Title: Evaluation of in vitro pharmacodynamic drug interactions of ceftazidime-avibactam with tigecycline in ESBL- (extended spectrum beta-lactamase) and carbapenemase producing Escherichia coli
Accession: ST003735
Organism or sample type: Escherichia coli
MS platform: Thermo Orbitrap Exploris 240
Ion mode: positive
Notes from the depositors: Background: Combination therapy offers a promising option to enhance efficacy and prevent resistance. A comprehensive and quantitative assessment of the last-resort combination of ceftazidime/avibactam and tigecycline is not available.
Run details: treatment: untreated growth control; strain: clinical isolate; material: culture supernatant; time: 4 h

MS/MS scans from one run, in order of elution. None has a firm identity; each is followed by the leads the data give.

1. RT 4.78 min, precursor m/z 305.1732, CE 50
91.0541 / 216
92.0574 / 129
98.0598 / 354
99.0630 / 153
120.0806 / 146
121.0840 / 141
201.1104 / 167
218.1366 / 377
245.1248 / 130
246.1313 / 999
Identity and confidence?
Low-mass fragments fit 120.0806 C8H10N+, 98.0598 C5H8NO+, 91.0541 C7H7+. The spectrum may be mixed.

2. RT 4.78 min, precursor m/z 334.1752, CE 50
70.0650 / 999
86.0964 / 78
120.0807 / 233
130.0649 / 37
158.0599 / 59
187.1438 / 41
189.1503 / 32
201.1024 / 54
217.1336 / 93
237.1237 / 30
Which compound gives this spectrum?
Fragments: 120.0807 C8H10N+, 70.0650 C4H8N+. Tentatively Pro-Phe-Ala, CC(NC(=O)C(Cc1ccccc1)NC(=O)C1CCCN1)C(=O)O or a related isomer (C17H23N3O4, [M+H]+).
Possible structures for C17H23N3O4 [M+H]+ (probability): Pro-Phe-Ala, CC(NC(=O)C(Cc1ccccc1)NC(=O)C1CCCN1)C(=O)O: 0.68; not listed: 0.32

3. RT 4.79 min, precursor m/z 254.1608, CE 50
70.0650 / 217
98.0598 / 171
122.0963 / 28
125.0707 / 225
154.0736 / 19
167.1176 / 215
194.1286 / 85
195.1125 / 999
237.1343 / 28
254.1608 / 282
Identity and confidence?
Peaks explained: 195.1125 C10H15N2O2+, 194.1286 C10H16N3O+, 167.1176 C9H15N2O+, 125.0707 C6H9N2O+, 98.0598 C5H8NO+, 70.0650 C4H8N+. Tentatively Verpacamide A, NC(N)=NCCCC1NC(=O)C2CCCN2C1=O or a related isomer (C11H19N5O2, [M+H]+).
Possible structures for C11H19N5O2 [M+H]+ (probability): Verpacamide A, NC(N)=NCCCC1NC(=O)C2CCCN2C1=O: 0.59; not listed: 0.41

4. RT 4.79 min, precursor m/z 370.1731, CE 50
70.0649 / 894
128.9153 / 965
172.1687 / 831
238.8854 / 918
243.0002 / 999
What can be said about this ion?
Composition C15H29KN3O5+; not identified further. This ion alone may not settle the call. Much of the strong signal is not assigned to this ion.

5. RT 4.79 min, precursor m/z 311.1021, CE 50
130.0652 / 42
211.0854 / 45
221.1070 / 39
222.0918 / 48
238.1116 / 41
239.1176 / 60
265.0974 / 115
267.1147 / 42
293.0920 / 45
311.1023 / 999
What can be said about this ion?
Precursor loses H2O to 293.0920, CH2O2 to 265.0974. Peaks explained: 293.0920 C17H13N2O3+, 265.0974 C16H13N2O2+, 239.1176 C15H15N2O+, 222.0918 C15H12NO+, 211.0854 C13H11N2O+, 130.0652 C9H8N+. Ion C17H15N2O4+, likely [M+H]+ of C17H14N2O4; structure open.

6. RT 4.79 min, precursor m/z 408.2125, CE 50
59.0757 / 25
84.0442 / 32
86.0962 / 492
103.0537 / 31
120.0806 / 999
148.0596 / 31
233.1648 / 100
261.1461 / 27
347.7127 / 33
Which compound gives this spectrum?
Main product ions: 233.1648 C14H21N2O+, 120.0806 C8H10N+, 86.0962 C5H12N+. Ion C20H30N3O6+, likely [M+H]+ of C20H29N3O6; structure open. Class: Polypeptides.
Possible structures for C20H29N3O6 [M+H]+ (probability): Leu-Phe-Glu, CC(C)CC(N)C(=O)NC(Cc1ccccc1)C(=O)NC(CCC(=O)O)C(=O)O: 0.28; Ile-Phe-Glu, CCC(C)C(N)C(=O)NC(Cc1ccccc1)C(=O)NC(CCC(=O)O)C(=O)O: 0.17; not listed: 0.55

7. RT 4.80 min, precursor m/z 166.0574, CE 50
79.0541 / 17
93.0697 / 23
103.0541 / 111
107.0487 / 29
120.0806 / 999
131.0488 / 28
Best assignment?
Low-mass fragments fit 120.0806 C8H10N+, 103.0541 C8H7+. The spectrum may be mixed.

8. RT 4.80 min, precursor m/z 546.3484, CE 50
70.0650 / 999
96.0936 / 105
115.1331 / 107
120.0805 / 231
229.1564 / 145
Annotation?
Low-mass fragments fit 120.0805 C8H10N+, 70.0650 C4H8N+.

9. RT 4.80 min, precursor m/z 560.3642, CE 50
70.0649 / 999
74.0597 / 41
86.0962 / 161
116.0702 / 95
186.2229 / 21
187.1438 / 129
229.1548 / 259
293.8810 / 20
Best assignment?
Low-mass fragments fit 116.0702 C5H10NO2+, 86.0962 C5H12N+, 70.0649 C4H8N+.

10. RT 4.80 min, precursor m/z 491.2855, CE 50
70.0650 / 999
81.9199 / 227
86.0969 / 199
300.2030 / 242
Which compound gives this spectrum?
Ion C25H39N4O6+, likely [M+H]+ of C25H38N4O6; structure open. A better scan would help confirm this.
Possible structures for C25H38N4O6 [M+H]+ (probability): CC(C)CC(NC(=O)C(N)C(C)C)C(=O)N1CCCC1C(=O)NC(Cc1ccc(O)cc1)C(=O)O (in silico): 0.07; CCC(C)C(NC(=O)C(N)C(C)C)C(=O)N1CCCC1C(=O)NC(Cc1ccc(O)cc1)C(=O)O (in silico): 0.04; not listed: 0.89

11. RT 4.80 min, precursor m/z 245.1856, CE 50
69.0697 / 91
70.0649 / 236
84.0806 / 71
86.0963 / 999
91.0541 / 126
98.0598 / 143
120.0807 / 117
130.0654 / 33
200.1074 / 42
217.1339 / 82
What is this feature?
Main product ions: 86.0963 C5H12N+, 70.0649 C4H8N+. Tentatively H-Leu-Ile-OH, CCC(C)C(NC(=O)C(N)CC(C)C)C(=O)O or a related isomer (C12H24N2O3, [M+H]+). Class: Carboxylic acids and derivatives.

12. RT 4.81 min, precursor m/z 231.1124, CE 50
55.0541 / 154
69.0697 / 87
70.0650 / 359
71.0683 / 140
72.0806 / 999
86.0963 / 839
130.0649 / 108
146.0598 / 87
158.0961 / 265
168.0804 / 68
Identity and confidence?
Fragments: 158.0961 C11H12N+, 72.0806 C4H10N+, 70.0650 C4H8N+. [M+H]+ of C13H14N2O2, probably Tetrahydroharman-3-carboxylic acid, CC1NC(C(=O)O)Cc2c1[nH]c1ccccc21. The spectrum may be mixed.
Possible structures for C13H14N2O2 [M+H]+ (probability): Tetrahydroharman-3-carboxylic acid, CC1NC(C(=O)O)Cc2c1[nH]c1ccccc21: 0.83; not listed: 0.17

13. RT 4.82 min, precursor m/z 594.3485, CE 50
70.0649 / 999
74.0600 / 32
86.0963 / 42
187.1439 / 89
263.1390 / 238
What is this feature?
Peaks explained: 263.1390 C14H19N2O3+, 187.1439 C9H19N2O2+, 86.0963 C5H12N+, 70.0649 C4H8N+. Best ion formula, uncertain: C29H48N5O8+.

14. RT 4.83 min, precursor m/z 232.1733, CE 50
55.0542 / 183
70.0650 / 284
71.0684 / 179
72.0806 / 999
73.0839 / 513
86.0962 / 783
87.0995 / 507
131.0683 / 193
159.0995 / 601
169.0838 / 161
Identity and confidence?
Composition C11H23N2O3+; not identified further. What was isolated is the M+1 isotope of that ion.

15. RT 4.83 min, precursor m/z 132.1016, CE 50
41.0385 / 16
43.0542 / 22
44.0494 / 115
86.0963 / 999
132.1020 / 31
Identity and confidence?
Precursor loses CH2O2 to 86.0963. Fragment formulas: 86.0963 C5H12N+, 44.0494 C2H6N+. [M+H]+ of C6H13NO2; probably Leucine, CC(C)CC(N)C(=O)O or a near isomer.
Possible structures for C6H13NO2 [M+H]+ (probability): Leucine, CC(C)CC(N)C(=O)O: 0.82; not listed: 0.18

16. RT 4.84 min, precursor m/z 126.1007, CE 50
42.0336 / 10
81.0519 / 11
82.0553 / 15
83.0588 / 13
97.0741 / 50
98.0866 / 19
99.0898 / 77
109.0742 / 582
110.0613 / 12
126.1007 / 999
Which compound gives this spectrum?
Precursor loses NH3 to 109.0742, HCN to 99.0898.

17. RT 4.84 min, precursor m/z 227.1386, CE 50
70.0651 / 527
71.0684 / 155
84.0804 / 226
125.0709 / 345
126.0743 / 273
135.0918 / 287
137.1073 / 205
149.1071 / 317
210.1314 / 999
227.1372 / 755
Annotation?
Low-mass fragments fit 149.1071 C9H13N2+, 137.1073 C8H13N2+, 135.0918 C8H11N2+, 125.0709 C6H9N2O+, 84.0804 C5H10N+, 70.0651 C4H8N+.

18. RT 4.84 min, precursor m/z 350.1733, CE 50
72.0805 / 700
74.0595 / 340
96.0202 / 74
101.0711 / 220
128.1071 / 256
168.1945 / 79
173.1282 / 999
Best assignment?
Main product ions: 173.1282 C8H17N2O2+, 72.0805 C4H10N+. Tentatively Thr-Val-Met, CSCCC(NC(=O)C(NC(=O)C(N)C(C)O)C(C)C)C(=O)O or a related isomer (C14H27N3O5S, [M+H]+).
Possible structures for C14H27N3O5S [M+H]+ (probability): Thr-Val-Met, CSCCC(NC(=O)C(NC(=O)C(N)C(C)O)C(C)C)C(=O)O: 0.65; Val-Thr-Met, CSCCC(NC(=O)C(NC(=O)C(N)C(C)C)C(C)O)C(=O)O: 0.05; not listed: 0.30

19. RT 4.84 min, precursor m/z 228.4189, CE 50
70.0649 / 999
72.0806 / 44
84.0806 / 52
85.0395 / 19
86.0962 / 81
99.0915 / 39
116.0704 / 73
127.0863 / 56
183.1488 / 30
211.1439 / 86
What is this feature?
Unknown. The spectrum may be mixed.

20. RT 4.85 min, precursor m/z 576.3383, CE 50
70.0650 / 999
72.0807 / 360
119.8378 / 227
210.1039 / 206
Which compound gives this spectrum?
Best ion formula, uncertain: C29H46N5O7+. A better scan would help confirm this.

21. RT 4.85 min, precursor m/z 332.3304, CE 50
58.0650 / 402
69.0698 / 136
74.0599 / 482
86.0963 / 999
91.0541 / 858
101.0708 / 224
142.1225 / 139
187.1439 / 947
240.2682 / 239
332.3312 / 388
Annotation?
Fragments: 91.0541 C7H7+, 86.0963 C5H12N+. [M]+ of C23H42N; probably Benzyl-dimethyl-tetradecylammonium, CCCCCCCCCCCCCC[N+](C)(C)Cc1ccccc1 or a near isomer. The spectrum may be mixed.
Possible structures for C23H42N [M]+ (probability): Benzyl-dimethyl-tetradecylammonium, CCCCCCCCCCCCCC[N+](C)(C)Cc1ccccc1: 0.74; not listed: 0.26

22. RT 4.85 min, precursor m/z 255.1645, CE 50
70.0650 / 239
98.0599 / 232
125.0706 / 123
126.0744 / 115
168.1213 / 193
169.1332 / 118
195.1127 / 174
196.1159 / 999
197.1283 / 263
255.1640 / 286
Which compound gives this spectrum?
Composition C11H20N5O2+; not identified further. What was isolated is the M+1 isotope of that ion.

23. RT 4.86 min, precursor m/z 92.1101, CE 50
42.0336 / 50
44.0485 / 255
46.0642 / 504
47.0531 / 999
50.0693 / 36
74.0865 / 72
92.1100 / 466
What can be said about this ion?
Precursor loses C2H7N to 47.0531.

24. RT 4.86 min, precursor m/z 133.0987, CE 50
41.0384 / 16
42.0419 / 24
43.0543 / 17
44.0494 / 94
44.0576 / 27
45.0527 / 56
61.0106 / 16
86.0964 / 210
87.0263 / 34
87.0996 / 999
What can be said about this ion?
Low-mass fragments fit 86.0964 C5H12N+, 44.0494 C2H6N+. The spectrum may be mixed.

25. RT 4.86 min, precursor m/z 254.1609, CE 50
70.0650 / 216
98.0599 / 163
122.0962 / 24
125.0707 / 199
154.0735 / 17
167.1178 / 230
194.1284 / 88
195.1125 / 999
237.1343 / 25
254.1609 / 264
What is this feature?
Assigned ions: 195.1125 C10H15N2O2+, 167.1178 C9H15N2O+. Tentatively Verpacamide A, NC(N)=NCCCC1NC(=O)C2CCCN2C1=O or a related isomer (C11H19N5O2, [M+H]+).
Possible structures for C11H19N5O2 [M+H]+ (probability): Verpacamide A, NC(N)=NCCCC1NC(=O)C2CCCN2C1=O: 0.59; not listed: 0.41

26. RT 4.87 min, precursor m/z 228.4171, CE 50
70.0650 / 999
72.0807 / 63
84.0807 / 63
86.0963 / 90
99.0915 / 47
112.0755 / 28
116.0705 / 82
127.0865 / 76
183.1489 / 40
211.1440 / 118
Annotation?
Unknown. The spectrum may be mixed.

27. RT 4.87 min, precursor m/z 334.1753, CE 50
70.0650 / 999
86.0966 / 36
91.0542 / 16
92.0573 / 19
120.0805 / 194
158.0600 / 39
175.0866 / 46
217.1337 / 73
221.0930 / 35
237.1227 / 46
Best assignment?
Fragment formulas: 237.1227 C12H17N2O3+, 217.1337 C13H17N2O+, 120.0805 C8H10N+, 70.0650 C4H8N+. Tentatively Pro-Phe-Ala, CC(NC(=O)C(Cc1ccccc1)NC(=O)C1CCCN1)C(=O)O or a related isomer (C17H23N3O4, [M+H]+).
Possible structures for C17H23N3O4 [M+H]+ (probability): Pro-Phe-Ala, CC(NC(=O)C(Cc1ccccc1)NC(=O)C1CCCN1)C(=O)O: 0.69; not listed: 0.31

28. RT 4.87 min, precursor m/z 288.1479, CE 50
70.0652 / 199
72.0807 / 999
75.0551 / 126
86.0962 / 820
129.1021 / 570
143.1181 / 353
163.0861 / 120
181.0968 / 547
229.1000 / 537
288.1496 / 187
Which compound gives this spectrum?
Fragments: 181.0968 C9H13N2O2+, 129.1021 C6H13N2O+, 86.0962 C5H12N+, 72.0807 C4H10N+. Ion C11H22N5O2S+, likely [M+H]+ of C11H21N5O2S; structure open. The spectrum may be mixed.
Possible structures for C11H21N5O2S [M+H]+ (probability): CSCCC1NC(=O)C(CCCNC(=N)N)NC1=O (in silico): 0.22; not listed: 0.78

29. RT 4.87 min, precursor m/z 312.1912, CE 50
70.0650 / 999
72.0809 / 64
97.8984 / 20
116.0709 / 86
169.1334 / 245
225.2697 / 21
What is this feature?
Main product ions: 169.1334 C9H17N2O+, 116.0709 C5H10NO2+, 70.0650 C4H8N+. Tentatively Pro-Val-Pro, CC(C)C(NC(=O)C1CCCN1)C(=O)N1CCCC1C(=O)O or a related isomer (C15H25N3O4, [M+H]+).
Possible structures for C15H25N3O4 [M+H]+ (probability): Pro-Val-Pro, CC(C)C(NC(=O)C1CCCN1)C(=O)N1CCCC1C(=O)O: 0.64; Val-pro-pro, CC(C)C(N)C(=O)N1CCCC1C(=O)N1CCCC1C(=O)O: 0.06; not listed: 0.30

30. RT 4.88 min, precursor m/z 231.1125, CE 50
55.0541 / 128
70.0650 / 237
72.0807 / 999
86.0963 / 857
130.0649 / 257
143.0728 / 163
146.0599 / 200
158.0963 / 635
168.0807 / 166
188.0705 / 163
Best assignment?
Assigned ions: 158.0963 C11H12N+, 130.0649 C9H8N+, 72.0807 C4H10N+, 70.0650 C4H8N+. [M+H]+ of C13H14N2O2, probably Tetrahydroharman-3-carboxylic acid, CC1NC(C(=O)O)Cc2c1[nH]c1ccccc21. The spectrum may be mixed.
Possible structures for C13H14N2O2 [M+H]+ (probability): Tetrahydroharman-3-carboxylic acid, CC1NC(C(=O)O)Cc2c1[nH]c1ccccc21: 0.76; CC1c2c([nH]c3ccccc23)CNC1C(=O)O: 0.04; not listed: 0.20
